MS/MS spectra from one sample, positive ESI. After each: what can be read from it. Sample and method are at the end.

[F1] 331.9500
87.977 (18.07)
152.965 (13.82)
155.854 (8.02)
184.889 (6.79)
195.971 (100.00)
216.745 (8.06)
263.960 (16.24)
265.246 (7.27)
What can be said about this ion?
Reads as inorganic or metal-containing ion. Confidence 0.80. RT = 8.9 min

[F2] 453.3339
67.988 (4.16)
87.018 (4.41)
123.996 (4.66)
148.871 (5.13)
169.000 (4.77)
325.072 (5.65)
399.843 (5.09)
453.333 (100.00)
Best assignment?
Composition C28H46NaO3+; not identified further. This ion alone may not settle the call. RT = 8.9 min

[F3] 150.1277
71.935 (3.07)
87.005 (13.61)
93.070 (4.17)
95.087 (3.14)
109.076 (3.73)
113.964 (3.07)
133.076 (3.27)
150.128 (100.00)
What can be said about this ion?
Tentative composition C10H16N+. RT = 9.1 min

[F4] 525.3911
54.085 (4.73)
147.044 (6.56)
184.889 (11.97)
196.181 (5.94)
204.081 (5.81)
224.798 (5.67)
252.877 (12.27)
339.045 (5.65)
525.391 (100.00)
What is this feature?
Composition C32H54NaO4+; not identified further. This ion alone may not settle the call. RT = 10.1 min

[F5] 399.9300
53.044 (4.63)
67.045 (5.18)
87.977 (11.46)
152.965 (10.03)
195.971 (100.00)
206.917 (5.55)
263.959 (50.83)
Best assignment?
Reads as inorganic or metal-containing ion. Confidence 0.80. RT = 11.7 min

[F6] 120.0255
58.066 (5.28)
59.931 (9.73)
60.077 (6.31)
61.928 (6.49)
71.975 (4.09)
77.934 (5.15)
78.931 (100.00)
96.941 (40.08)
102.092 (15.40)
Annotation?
Reads as inorganic or metal-containing ion. Confidence 0.80. RT = 11.9 min

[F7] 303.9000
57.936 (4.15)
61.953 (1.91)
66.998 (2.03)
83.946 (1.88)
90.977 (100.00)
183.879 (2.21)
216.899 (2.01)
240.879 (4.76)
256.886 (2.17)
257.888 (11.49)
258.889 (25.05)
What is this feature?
Reads as inorganic or metal-containing ion. Confidence 0.80. RT = 11.9 min

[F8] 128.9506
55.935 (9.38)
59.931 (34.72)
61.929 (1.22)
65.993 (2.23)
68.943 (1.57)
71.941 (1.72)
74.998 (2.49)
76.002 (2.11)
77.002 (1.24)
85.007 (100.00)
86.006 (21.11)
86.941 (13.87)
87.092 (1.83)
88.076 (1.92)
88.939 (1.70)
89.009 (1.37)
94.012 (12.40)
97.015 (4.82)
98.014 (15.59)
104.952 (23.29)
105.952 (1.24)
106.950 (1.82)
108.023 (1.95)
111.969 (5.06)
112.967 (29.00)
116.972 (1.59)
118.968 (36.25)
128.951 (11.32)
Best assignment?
Reads as inorganic or metal-containing ion. Confidence 0.80. RT = 11.9 min

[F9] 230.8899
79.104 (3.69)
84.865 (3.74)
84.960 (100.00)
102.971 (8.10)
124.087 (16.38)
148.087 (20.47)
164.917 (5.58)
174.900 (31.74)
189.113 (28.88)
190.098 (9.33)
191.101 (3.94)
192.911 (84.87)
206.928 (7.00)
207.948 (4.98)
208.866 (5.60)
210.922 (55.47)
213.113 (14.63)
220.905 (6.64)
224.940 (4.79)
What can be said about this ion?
Reads as inorganic or metal-containing ion. Confidence 0.80. RT = 12.0 min

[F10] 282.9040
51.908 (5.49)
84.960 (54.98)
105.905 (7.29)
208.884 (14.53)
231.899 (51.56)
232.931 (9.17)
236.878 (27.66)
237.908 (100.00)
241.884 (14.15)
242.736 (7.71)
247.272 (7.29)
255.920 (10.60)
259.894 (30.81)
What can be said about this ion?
Reads as inorganic or metal-containing ion. Confidence 0.80. RT = 12.1 min

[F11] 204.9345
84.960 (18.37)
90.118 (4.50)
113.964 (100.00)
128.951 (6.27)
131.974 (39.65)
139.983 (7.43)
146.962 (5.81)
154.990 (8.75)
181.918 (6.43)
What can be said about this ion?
Reads as inorganic or metal-containing ion. Confidence 0.80. RT = 12.1 min

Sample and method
Source: Rattus norvegicus
Instrument: Q Exactive
Preparation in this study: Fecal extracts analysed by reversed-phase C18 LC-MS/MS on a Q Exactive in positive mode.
Sample metadata: treatment: prebiotic diet; setting: normal light-dark cycle; material: feces
Data set: ONR Primary - Rat - fecal
